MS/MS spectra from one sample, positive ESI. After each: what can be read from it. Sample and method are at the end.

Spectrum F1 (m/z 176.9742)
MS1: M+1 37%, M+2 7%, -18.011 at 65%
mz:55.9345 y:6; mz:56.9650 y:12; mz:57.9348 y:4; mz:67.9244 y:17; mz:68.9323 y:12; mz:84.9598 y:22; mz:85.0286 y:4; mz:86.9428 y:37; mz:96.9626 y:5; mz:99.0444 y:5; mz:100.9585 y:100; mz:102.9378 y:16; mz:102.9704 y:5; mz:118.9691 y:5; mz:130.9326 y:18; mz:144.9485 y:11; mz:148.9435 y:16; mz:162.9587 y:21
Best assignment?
Likely inorganic or metal-containing ion. Estimated probability 0.80. Eluted at 258 s. Energy setting: 60.

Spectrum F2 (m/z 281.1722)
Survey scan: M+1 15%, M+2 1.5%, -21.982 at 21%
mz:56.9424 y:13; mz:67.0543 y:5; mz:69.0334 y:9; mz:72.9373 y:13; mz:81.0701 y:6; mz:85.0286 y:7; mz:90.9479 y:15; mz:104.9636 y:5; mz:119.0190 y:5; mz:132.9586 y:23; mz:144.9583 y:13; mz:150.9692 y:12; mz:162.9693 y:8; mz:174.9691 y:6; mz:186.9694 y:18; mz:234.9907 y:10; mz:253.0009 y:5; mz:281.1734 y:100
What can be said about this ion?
Ion C14H26NaO4+, likely [M+Na]+ of C14H26O4; structure open. Eluted at 352 s. Energy setting: 60.

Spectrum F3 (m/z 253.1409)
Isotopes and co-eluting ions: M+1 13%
mz:55.0545 y:3 annotation:C4H7+; mz:57.0699 y:2 annotation:C4H9+; mz:67.0542 y:6 annotation:C5H7+; mz:69.0699 y:4 annotation:C5H9+; mz:71.0490 y:3 annotation:C4H7O+; mz:72.0134 y:2; mz:79.0544 y:4 annotation:C6H7+; mz:81.0698 y:6 annotation:C6H9+; mz:91.0542 y:6 annotation:C7H7+; mz:93.0694 y:2 annotation:C7H9+; mz:95.0854 y:5 annotation:C7H11+; mz:123.0421 y:5 annotation:C5H8NaO2+; mz:179.0682 y:10 annotation:C8H12NaO3+; mz:187.9031 y:3; mz:208.9841 y:19; mz:235.0947 y:4; mz:242.1458 y:3; mz:253.1418 y:100 annotation:C12H22NaO4+ (precursor)
Annotation?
Tentative composition C12H22NaO4+. This spectrum alone may not be enough to confirm it. Estimated probability 0.74. Eluted at 260 s. Energy setting: 60.
Possible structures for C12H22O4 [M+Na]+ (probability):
Dodecanedioic acid, O=C(O)CCCCCCCCCCC(=O)O (11%)
something else (89%)

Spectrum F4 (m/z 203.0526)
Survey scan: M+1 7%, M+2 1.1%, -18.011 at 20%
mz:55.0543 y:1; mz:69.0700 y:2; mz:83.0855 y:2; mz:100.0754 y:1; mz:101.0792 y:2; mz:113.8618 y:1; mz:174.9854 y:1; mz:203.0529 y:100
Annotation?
Composition C6H12NaO6+; not identified further. A better scan would help confirm this. Eluted at 313 s. Energy setting: 60.

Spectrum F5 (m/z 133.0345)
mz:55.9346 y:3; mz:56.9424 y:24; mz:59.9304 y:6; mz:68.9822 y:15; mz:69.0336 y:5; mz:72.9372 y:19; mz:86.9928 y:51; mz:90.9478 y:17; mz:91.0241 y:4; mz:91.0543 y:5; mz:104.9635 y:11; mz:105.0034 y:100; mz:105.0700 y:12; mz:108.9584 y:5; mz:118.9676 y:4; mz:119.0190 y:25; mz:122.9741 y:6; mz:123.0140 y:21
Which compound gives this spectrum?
Probably not a sample metabolite as such: magnesium adduct ion, MgC3H9O4+. Estimated probability 0.97. The spectrum may be mixed. Eluted at 267 s. Energy setting: 60.

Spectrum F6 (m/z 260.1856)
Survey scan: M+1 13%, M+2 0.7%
mz:55.9347 y:25; mz:58.0653 y:68 annotation:C3H8N+; mz:77.9235 y:29; mz:91.0546 y:37 annotation:C7H7+; mz:95.0856 y:53 annotation:C7H11+; mz:97.0286 y:100 annotation:C5H5O2+; mz:97.0648 y:83 annotation:C6H9O+; mz:97.9965 y:29; mz:115.0752 y:38 annotation:C6H11O2+; mz:123.0806 y:58 annotation:C8H11O+; mz:169.8414 y:38; mz:183.1002 y:36; mz:254.8732 y:39
Identity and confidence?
Tentative composition C13H26NO4+. Estimated probability 0.80. Eluted at 331 s. Energy setting: 60.

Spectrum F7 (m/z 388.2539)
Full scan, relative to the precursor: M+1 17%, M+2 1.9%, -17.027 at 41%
mz:67.0542 y:4; mz:85.9969 y:2; mz:87.0442 y:3; mz:89.0598 y:100 annotation:C4H9O2+; mz:91.0540 y:2; mz:95.0856 y:10 annotation:C7H11+; mz:96.0892 y:4; mz:123.0803 y:3; mz:133.0861 y:40 annotation:C6H13O3+; mz:149.0972 y:2; mz:177.1124 y:7 annotation:C8H17O4+; mz:241.1465 y:2
Which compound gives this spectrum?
Likely Octaethylene glycol, OCCOCCOCCOCCOCCOCCOCCOCCO (C16H34O9, [M+NH4]+). Class: Organooxygen compounds. Estimated probability 0.90. Eluted at 282 s. Energy setting: 60.
Possible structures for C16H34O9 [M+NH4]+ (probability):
Octaethylene glycol, OCCOCCOCCOCCOCCOCCOCCOCCO (90%)
something else (10%)

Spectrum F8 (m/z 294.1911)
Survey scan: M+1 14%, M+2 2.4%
mz:55.9345 y:22; mz:56.9650 y:15; mz:57.0338 y:21 annotation:C3H5O+; mz:59.0494 y:37 annotation:C3H7O+; mz:84.9598 y:23; mz:94.0446 y:15; mz:96.0637 y:15; mz:101.0601 y:50 annotation:C5H9O2+; mz:115.1173 y:19; mz:121.1014 y:33 annotation:C9H13+; mz:123.0807 y:100 annotation:C8H11O+; mz:128.9638 y:17; mz:144.1874 y:20; mz:146.1910 y:18; mz:169.1773 y:22
Which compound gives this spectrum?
Tentative composition C13H28NO6+. This spectrum alone may not be enough to confirm it. Estimated probability 0.78. Eluted at 299 s. Energy setting: 60.

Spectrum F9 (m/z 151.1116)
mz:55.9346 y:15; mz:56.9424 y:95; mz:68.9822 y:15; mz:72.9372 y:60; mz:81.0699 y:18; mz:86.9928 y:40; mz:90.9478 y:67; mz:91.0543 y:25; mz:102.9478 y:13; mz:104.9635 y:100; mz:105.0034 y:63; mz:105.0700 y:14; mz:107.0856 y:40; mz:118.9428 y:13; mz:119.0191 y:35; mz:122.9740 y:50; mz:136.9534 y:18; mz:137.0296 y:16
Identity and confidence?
Composition C10H15O+; not identified further. Much of the strong signal is not assigned to this ion. The spectrum may be mixed. Eluted at 280 s. Energy setting: 60.

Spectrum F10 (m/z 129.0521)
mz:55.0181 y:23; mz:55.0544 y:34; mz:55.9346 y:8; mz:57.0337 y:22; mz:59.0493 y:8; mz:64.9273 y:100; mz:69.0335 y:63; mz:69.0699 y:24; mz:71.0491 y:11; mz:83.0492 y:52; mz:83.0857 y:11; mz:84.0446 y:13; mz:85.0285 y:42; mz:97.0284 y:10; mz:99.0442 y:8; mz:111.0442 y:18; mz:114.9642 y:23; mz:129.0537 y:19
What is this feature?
Composition C4H10NaO3+; not identified further. A better scan would help confirm this. The spectrum may be mixed. Eluted at 342 s. Energy setting: 60.

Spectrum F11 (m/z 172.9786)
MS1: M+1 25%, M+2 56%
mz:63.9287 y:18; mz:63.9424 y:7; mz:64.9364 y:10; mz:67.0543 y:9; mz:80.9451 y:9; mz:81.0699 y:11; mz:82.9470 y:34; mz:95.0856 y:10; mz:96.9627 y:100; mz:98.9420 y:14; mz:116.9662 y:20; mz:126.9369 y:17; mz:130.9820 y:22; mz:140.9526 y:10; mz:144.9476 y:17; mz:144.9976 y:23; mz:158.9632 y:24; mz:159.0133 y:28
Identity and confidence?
Likely inorganic or metal-containing ion. Estimated probability 0.80. Eluted at 341 s. Energy setting: 60.

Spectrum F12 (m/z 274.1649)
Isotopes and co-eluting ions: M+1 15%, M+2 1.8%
mz:55.0180 y:14 annotation:C3H3O+; mz:58.0653 y:21 annotation:C3H8N+; mz:60.0810 y:100 annotation:C3H10N+; mz:60.0833 y:15; mz:67.0540 y:21 annotation:C5H7+; mz:90.9475 y:19; mz:111.0445 y:17 annotation:C6H7O2+; mz:111.0813 y:21 annotation:C7H11O+; mz:119.0853 y:30 annotation:C9H11+; mz:151.1114 y:22 annotation:C10H15O+; mz:216.8926 y:19; mz:220.9870 y:23; mz:221.1172 y:34 annotation:C13H17O3+
Which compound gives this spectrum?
Tentative composition C13H24NO5+. Estimated probability 0.74. Eluted at 296 s. Energy setting: 60.

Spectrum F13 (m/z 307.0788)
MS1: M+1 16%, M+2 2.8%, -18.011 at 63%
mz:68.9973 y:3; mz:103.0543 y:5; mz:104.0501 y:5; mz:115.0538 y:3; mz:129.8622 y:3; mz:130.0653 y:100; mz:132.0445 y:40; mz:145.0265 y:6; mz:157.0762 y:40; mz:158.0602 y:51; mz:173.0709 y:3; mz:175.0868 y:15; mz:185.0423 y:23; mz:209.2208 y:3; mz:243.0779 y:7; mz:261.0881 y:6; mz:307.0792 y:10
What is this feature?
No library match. Ranked ion formulas (unconfirmed): C11H11N6O5+ 0.33. Low-mass fragments fit 157.0762 C10H9N2+, 130.0653 C9H8N+, 103.0543 C8H7+. Commonly read as 130.0653 (indole methylene), though other structures fit. Eluted at 252 s. Energy setting: 60.

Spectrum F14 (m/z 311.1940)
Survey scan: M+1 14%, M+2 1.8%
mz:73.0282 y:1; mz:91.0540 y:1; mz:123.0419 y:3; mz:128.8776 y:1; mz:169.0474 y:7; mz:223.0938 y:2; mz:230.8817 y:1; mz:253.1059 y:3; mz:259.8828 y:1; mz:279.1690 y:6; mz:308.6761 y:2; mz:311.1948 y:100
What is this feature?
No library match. Ranked ion formulas (unconfirmed): C14H28N2NaO4+ 0.14. Neutral losses: CH4O to 279.1690. Low-mass fragments fit 91.0540 C7H7+, 73.0282 C3H5O2+. Commonly read as 91.0540 (benzyl or tropylium), though other structures fit. Eluted at 298 s. Energy setting: 60.

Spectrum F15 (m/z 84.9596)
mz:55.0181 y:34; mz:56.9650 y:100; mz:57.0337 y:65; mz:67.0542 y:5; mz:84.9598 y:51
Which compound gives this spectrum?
Likely inorganic or metal-containing ion. A better scan would help confirm this. Estimated probability 0.78. The spectrum may be mixed. Eluted at 296 s. Energy setting: 60.

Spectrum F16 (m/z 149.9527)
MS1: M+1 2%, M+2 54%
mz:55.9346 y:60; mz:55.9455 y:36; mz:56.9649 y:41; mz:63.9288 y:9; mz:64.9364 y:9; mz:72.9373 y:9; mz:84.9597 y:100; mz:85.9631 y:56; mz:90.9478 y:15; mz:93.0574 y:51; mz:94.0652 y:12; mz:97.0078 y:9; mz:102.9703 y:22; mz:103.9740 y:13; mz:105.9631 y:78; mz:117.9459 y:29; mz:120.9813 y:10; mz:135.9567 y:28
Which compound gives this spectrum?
Likely inorganic or metal-containing ion. Estimated probability 0.80. Eluted at 299 s. Energy setting: 60.

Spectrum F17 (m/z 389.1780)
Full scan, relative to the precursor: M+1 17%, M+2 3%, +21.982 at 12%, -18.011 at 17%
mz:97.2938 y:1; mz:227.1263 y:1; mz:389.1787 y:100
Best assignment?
Composition C16H30NaO9+; not identified further. A better scan would help confirm this. Eluted at 272 s. Energy setting: 60.

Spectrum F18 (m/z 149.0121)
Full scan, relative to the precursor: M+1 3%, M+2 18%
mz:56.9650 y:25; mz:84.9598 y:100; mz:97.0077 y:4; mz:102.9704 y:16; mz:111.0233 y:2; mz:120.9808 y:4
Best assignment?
Probably not a sample metabolite as such: calcium adduct ion, CaC3H9O4+. Estimated probability 0.72. Eluted at 313 s. Energy setting: 60.

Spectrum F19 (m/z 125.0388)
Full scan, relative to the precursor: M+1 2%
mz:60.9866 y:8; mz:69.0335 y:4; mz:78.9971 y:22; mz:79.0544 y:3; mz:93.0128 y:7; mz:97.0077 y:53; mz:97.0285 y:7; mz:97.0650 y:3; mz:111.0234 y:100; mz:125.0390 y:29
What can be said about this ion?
Probably not a sample metabolite as such: aluminium adduct ion, AlC2H10O4+. Estimated probability 0.86. Eluted at 291 s. Energy setting: 60.

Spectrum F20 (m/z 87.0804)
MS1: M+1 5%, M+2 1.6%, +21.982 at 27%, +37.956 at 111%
mz:53.0024 y:5; mz:57.0336 y:2; mz:57.0700 y:4; mz:59.0492 y:8 annotation:C3H7O+; mz:67.0543 y:5; mz:69.0336 y:13; mz:69.0699 y:100 annotation:C5H9+; mz:87.0805 y:32 annotation:C5H11O+ (precursor)
What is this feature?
Ion C5H11O+, likely [M+H]+ of C5H10O; structure open. A better scan would help confirm this. Estimated probability 0.92. Eluted at 294 s. Energy setting: 60.
Possible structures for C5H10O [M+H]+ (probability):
Cyclopentanol, OC1CCCC1 (23%)
2-Methyltetrahydrofuran, CC1CCCO1 (5%)
Isoprenol, C=C(C)CCO (4%)
Tetrahydropyran, C1CCOCC1 (3%)
something else (65%)

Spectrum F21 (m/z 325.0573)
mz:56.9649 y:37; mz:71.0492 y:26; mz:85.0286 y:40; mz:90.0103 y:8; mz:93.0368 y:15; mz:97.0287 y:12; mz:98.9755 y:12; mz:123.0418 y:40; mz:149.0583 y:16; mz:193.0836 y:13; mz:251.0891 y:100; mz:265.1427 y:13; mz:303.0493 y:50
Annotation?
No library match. Formula: undetermined. Low-mass fragments fit 97.0287 C5H5O2+, 85.0286 C4H5O2+, 71.0492 C4H7O+. The spectrum may be mixed. Eluted at 335 s. Energy setting: 60.

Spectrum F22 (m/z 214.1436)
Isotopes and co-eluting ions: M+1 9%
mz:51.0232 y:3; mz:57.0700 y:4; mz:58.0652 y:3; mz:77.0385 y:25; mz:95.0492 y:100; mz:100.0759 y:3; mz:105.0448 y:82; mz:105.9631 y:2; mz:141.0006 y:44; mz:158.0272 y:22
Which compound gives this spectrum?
Tentative composition C11H20NO3+. Much of the strong signal is not assigned to this ion. Eluted at 252 s. Energy setting: 60.

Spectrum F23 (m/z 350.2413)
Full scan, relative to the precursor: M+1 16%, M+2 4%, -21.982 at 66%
mz:91.0543 y:1 annotation:C7H7+; mz:114.0916 y:1 annotation:C6H12NO+; mz:350.2421 y:100 annotation:C17H33N3NaO3+ (precursor)
Identity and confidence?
Ion C17H33N3NaO3+, likely [M+Na]+ of C17H33N3O3; structure open. Class: Fatty Acyls. Another ion of the same compound would help confirm this. Estimated probability 0.87. Eluted at 345 s. Energy setting: 60.

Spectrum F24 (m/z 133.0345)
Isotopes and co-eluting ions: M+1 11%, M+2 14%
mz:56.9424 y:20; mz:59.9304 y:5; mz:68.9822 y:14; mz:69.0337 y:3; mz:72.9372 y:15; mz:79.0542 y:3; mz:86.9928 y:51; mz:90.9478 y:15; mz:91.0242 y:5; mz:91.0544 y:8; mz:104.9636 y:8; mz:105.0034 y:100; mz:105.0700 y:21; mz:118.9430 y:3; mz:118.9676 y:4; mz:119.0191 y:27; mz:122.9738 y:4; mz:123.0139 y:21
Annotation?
Probably not a sample metabolite as such: magnesium adduct ion, MgC3H9O4+. Estimated probability 0.97. Eluted at 303 s. Energy setting: 60.

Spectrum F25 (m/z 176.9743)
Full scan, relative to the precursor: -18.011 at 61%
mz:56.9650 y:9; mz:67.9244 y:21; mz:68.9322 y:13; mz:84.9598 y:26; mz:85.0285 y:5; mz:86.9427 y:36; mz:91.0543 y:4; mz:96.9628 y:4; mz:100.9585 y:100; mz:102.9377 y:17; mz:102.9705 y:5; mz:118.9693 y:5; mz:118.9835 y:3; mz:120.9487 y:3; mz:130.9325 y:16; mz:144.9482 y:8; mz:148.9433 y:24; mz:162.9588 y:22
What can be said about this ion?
Likely inorganic or metal-containing ion. Estimated probability 0.80. Eluted at 285 s. Energy setting: 60.

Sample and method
Species: Cormus domestica
Acquired on: Thermo Q Exactive Orbitrap
Preparation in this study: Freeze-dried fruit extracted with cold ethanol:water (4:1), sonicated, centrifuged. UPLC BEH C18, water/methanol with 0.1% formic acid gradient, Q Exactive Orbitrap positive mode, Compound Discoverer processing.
This injection: time: T3 (ripening stage 3); material: fruit; extract: ethanol:water 4:1; method: positive mode, data-dependent top5 MS2; chromatography: Reversed phase; ACQUITY UPLC BEH C18 (100 x 2.1mm,1.7um)
Study: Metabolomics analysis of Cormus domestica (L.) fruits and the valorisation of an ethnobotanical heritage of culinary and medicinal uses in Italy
